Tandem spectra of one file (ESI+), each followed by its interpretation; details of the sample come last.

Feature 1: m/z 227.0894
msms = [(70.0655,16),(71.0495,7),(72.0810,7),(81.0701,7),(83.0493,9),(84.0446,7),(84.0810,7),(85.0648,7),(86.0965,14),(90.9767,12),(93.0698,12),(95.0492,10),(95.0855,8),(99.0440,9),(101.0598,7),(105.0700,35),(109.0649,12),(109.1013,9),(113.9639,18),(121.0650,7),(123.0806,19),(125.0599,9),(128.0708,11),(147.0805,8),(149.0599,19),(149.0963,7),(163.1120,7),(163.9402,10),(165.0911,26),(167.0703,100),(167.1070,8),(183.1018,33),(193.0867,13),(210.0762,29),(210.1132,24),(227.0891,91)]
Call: Small ions: 101.0598 C5H9O2+, 99.0440 C5H7O2+, 95.0855 C7H11+, 85.0648 C5H9O+, 84.0810 C5H10N+, 84.0446 C4H6NO+, 83.0493 C5H7O+, 81.0701 C6H9+, 72.0810 C4H10N+, 71.0495 C4H7O+, 70.0655 C4H8N+. Observed at 1.7 min.

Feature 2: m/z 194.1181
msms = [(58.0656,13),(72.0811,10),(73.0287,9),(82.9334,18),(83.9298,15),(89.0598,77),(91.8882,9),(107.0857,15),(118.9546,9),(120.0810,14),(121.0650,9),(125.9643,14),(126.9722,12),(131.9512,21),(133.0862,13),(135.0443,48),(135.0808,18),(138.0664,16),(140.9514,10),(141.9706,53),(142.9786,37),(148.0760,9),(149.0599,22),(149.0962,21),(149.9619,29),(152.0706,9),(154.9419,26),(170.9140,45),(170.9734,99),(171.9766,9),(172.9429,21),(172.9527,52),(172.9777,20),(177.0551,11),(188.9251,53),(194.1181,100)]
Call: Ion formula probably C11H16NO2+. This scan alone may not settle the call. Much of the strong signal is not assigned to this ion. Observed at 1.7 min.

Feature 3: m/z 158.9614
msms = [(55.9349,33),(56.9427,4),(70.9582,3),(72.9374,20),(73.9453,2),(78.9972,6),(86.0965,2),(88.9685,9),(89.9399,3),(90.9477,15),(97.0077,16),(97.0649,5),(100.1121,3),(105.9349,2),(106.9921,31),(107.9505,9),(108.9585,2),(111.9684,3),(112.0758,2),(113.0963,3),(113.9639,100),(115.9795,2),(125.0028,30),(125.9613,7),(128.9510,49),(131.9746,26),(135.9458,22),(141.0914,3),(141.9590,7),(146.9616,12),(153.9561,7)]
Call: Reads as inorganic or metal-containing ion. Estimated probability 0.80. Observed at 1.8 min.

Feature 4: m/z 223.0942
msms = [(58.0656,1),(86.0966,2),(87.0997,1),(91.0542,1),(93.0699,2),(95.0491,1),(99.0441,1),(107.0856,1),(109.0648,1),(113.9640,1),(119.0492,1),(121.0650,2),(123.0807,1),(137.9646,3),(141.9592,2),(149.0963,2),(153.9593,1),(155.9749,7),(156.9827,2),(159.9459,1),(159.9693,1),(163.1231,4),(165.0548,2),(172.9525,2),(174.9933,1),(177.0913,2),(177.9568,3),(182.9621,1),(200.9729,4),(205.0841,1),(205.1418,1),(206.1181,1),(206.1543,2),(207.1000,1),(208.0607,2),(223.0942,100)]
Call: Precursor loses H2O to 205.0841. Small ions: 123.0807 C8H11O+, 109.0648 C7H9O+, 107.0856 C8H11+, 99.0441 C5H7O2+, 95.0491 C6H7O+, 93.0699 C7H9+, 86.0966 C5H12N+, 58.0656 C3H8N+. Observed at 1.7 min.

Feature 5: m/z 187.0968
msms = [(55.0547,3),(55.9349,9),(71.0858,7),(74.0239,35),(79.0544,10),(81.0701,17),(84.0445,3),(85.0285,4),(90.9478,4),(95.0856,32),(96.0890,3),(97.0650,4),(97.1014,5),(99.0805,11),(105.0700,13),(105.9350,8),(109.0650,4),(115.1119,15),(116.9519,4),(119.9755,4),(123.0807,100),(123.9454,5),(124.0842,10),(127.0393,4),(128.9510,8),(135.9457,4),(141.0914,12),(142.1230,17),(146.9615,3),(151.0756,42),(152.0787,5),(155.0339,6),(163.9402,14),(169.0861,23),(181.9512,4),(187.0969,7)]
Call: Ion C9H15O4+, likely [M+H]+ of C9H14O4; structure open. Estimated probability 0.88. Observed at 1.7 min.
Peaks: m/z 71.0858 C5H11+ (C4H4O4 lost) | m/z 79.0544 C6H7+ (C3H8O4 lost) | m/z 81.0701 C6H9+ (C3H6O4 lost) | m/z 85.0285 C4H5O2+ (C5H10O2 lost) | m/z 95.0856 C7H11+ (C2H4O4 lost) | m/z 97.1014 C7H13+ (C2H2O4 lost) | m/z 99.0805 C6H11O+ (C3H4O3 lost) | m/z 105.0700 C8H9+ (CH6O4 lost) | m/z 109.0650 C7H9O+ (C2H6O3 lost) | m/z 115.1119 C7H15O+ (C2O3 lost) | m/z 123.0807 C8H11O+ (CH2O2 + H2O lost) | m/z 141.0914 C8H13O2+ (CH2O2 lost) | m/z 151.0756 C9H11O2+ (2 H2O lost) | m/z 169.0861 C9H13O3+ (H2O lost) | m/z 187.0969 C9H15O4+ (precursor)

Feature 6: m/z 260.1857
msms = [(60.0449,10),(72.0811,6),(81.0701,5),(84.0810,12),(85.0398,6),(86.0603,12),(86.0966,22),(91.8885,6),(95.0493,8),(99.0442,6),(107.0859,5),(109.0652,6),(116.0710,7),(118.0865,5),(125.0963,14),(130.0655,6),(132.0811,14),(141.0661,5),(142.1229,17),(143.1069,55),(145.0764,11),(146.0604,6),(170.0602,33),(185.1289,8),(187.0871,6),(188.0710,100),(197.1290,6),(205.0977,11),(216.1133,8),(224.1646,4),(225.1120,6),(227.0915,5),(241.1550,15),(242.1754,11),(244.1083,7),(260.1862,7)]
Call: Composition C13H26NO4+; not identified further. Much of the strong signal is not assigned to this ion. Observed at 1.8 min.

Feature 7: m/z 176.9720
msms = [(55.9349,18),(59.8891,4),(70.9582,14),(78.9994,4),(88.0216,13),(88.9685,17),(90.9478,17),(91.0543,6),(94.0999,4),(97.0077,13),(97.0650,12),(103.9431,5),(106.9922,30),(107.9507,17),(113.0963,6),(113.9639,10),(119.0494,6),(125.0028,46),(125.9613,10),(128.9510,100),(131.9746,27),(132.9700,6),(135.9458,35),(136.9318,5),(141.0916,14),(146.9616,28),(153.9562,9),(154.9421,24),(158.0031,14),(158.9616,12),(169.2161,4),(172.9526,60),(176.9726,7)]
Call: Reads as inorganic or metal-containing ion. Estimated probability 0.80. Observed at 1.7 min.

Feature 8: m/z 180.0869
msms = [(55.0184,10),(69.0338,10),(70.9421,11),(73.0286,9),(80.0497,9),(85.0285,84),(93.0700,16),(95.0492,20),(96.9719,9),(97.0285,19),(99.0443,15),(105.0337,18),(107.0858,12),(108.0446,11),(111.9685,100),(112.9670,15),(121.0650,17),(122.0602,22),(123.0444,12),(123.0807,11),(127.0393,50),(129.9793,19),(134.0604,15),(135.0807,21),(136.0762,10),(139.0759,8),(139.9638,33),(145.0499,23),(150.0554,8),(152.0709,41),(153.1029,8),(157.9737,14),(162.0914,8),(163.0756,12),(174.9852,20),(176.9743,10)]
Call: Ion C6H14NO5+, likely [M+NH4]+ of C6H10O5; structure open. Much of the strong signal is not assigned to this ion. Observed at 1.7 min.

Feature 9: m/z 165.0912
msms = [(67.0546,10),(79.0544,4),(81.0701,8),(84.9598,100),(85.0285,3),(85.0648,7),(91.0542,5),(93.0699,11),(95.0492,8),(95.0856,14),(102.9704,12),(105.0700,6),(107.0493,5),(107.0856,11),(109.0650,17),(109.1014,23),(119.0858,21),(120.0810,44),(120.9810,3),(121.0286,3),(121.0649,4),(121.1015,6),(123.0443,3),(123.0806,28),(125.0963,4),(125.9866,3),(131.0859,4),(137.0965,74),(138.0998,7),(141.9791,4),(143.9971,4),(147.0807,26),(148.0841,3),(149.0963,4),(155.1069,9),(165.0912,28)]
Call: Precursor loses H2O to 147.0807, CO to 137.0965, C2H2O to 123.0806, CH2O2 to 119.0858. Small ions: 137.0965 C9H13O+, 123.0806 C8H11O+, 121.1015 C9H13+, 120.0810 C8H10N+, 119.0858 C9H11+, 109.1014 C8H13+, 109.0650 C7H9O+, 107.0856 C8H11+, 105.0700 C8H9+, 95.0856 C7H11+, 95.0492 C6H7O+, 93.0699 C7H9+, 85.0648 C5H9O+, 81.0701 C6H9+, 67.0546 C5H7+. Observed at 1.7 min.

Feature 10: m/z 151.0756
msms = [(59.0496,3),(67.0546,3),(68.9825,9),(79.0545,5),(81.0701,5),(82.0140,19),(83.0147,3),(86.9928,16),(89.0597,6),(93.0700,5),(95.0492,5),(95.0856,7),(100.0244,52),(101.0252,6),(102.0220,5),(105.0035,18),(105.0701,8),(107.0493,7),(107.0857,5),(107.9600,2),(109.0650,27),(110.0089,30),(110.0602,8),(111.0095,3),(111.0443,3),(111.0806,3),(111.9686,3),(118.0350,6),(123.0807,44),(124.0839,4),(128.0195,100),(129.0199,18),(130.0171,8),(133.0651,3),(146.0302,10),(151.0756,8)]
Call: Composition C9H11O2+; not identified further. Much of the strong signal is not assigned to this ion. Observed at 1.8 min.

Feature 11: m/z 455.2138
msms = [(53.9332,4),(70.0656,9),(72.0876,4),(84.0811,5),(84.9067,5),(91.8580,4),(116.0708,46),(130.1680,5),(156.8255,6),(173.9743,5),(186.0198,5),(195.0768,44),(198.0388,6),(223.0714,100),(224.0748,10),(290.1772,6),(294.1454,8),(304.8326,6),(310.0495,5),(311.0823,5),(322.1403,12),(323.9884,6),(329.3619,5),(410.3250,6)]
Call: Small ions: 116.0708 C5H10NO2+, 70.0656 C4H8N+. Candidate ion formulas, none certain: C20H31N4O8+ 0.09. Observed at 1.7 min.

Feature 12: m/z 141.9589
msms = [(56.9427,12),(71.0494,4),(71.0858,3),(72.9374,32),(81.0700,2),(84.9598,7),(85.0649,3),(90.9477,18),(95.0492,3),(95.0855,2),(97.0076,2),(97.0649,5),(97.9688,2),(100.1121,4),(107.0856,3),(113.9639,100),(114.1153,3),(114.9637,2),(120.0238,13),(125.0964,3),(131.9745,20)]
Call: Reads as inorganic or metal-containing ion. Estimated probability 0.80. Observed at 1.8 min.

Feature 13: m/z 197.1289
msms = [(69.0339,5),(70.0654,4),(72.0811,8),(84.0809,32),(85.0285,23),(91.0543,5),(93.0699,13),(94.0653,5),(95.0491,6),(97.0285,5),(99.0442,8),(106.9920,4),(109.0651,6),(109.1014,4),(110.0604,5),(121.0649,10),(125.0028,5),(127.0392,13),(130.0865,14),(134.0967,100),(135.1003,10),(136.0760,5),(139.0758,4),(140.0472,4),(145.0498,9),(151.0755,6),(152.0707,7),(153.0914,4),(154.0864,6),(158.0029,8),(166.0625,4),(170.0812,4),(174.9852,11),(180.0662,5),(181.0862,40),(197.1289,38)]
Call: Ion formula probably C10H17N2O2+. This scan alone may not settle the call. Estimated probability 0.79. Observed at 1.7 min.
Peaks: m/z 69.0339 C4H5O+ (C6H12N2O lost) | m/z 72.0811 C4H10N+ (C6H7NO2 lost) | m/z 84.0809 C5H10N+ (C5H7NO2 lost) | m/z 85.0285 C4H5O2+ (C6H12N2 lost) | m/z 91.0543 C7H7+ (C3H10N2O2 lost) | m/z 93.0699 C7H9+ (C3H8N2O2 lost) | m/z 94.0653 C6H8N+ (C4H9NO2 lost) | m/z 95.0491 C6H7O+ (C4H10N2O lost) | m/z 97.0285 C5H5O2+ (C5H12N2 lost) | m/z 99.0442 C5H7O2+ (C5H10N2 lost) | m/z 109.0651 C7H9O+ (C3H8N2O lost) | m/z 110.0604 C6H8NO+ (C4H9NO lost) | m/z 121.0649 C8H9O+ (C2H8N2O lost) | m/z 130.0865 C6H12NO2+ (C4H5N lost) | m/z 134.0967 C9H12N+ (CH5NO2 lost) | m/z 136.0760 C8H10NO+ (C2H7NO lost) | m/z 151.0755 C9H11O2+ (CH6N2 lost) | m/z 152.0707 C8H10NO2+ (C2H7N lost) | m/z 153.0914 C9H13O2+ (CH4N2 lost) | m/z 154.0864 C8H12NO2+ (C2H5N lost) | m/z 197.1289 C10H17N2O2+ (precursor)

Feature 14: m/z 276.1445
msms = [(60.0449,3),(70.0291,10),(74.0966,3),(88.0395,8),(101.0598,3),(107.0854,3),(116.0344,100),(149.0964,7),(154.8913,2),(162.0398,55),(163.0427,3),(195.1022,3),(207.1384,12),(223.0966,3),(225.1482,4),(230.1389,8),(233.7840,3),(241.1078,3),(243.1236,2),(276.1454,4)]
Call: Ion formula probably C12H22NO6+. Estimated probability 0.69. Observed at 1.7 min.
Peaks: m/z 70.0291 C3H4NO+ | m/z 88.0395 C3H6NO2+ (C9H16O4 lost) | m/z 116.0344 C4H6NO3+ (C8H16O3 lost) | m/z 149.0964 C10H13O+ (C2H9NO5 lost) | m/z 162.0398 C5H8NO5+ (C7H14O lost) | m/z 230.1389 C11H20NO4+ (CH2O2 lost) | m/z 276.1454 C12H22NO6+ (precursor)

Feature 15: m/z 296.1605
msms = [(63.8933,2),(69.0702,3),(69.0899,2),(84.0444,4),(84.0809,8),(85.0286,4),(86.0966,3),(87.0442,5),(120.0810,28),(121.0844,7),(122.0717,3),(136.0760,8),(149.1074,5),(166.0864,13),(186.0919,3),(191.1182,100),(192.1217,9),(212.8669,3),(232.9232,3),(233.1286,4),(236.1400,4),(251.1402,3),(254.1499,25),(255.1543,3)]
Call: Ion formula probably C14H22N3O4+. Estimated probability 0.66. Observed at 1.6 min.
Candidates for C14H18N2O4 [M+NH4]+, with the chance of each: 2-(2-acetamidopropanoylamino)-3-phenylpropanoic acid, CC(=O)NC(C)C(=O)NC(Cc1ccccc1)C(=O)O: 15% | none of these: 85%
Peaks: m/z 84.0809 C5H10N+ | m/z 85.0286 C4H5O2+ | m/z 87.0442 C4H7O2+ | m/z 120.0810 C8H10N+ (C6H12N2O4 lost) | m/z 136.0760 C8H10NO+ (C6H12N2O3 lost) | m/z 149.1074 C9H13N2+ (C5H9NO4 lost) | m/z 166.0864 C9H12NO2+ (C5H10N2O2 lost) | m/z 191.1182 C11H15N2O+ (C3H7NO3 lost) | m/z 236.1400 C12H18N3O2+ (C2H4O2 lost) | m/z 254.1499 C12H20N3O3+ (C2H2O lost)

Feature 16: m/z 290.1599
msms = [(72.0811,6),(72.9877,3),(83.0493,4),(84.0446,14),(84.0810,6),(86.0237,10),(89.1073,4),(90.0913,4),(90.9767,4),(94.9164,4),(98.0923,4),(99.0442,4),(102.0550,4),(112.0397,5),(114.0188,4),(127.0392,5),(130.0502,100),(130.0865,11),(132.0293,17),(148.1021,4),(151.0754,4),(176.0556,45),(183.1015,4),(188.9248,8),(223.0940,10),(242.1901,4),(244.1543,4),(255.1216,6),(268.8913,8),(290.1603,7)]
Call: Ion C13H24NO6+, likely [M+H]+ of C13H23NO6; structure open. Class: Carboxylic acids and derivatives. Estimated probability 0.83. Observed at 1.8 min.
Peaks: m/z 72.0811 C4H10N+ | m/z 83.0493 C5H7O+ | m/z 84.0446 C4H6NO+ | m/z 84.0810 C5H10N+ | m/z 86.0237 C3H4NO2+ | m/z 90.0913 C4H12NO+ | m/z 99.0442 C5H7O2+ (C8H17NO4 lost) | m/z 112.0397 C5H6NO2+ (C8H18O4 lost) | m/z 127.0392 C6H7O3+ (C7H17NO3 lost) | m/z 130.0502 C5H8NO3+ (C8H16O3 lost) | m/z 130.0865 C6H12NO2+ (C7H12O4 lost) | m/z 132.0293 C4H6NO4+ (C9H18O2 lost) | m/z 176.0556 C6H10NO5+ (C7H14O lost) | m/z 183.1015 C10H15O3+ (C3H9NO3 lost) | m/z 244.1543 C12H22NO4+ (CH2O2 lost) | m/z 290.1603 C13H24NO6+ (precursor)
